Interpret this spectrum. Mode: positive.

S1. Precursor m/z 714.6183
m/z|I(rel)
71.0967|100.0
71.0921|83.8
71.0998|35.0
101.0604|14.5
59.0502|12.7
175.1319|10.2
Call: Ion formula probably C47H81NNaO2+. This ion alone may not settle the call. Some main peaks are unassigned, so the spectrum may be mixed. Retention 1.8 min. Collision energy 20.

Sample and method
Source: Homo sapiens
Mass spectrometer: Thermo Q Exactive Plus Orbitrap
Clinical group: obese
Material: adipose tissue
Sample: depot location: Subcutaneous
Data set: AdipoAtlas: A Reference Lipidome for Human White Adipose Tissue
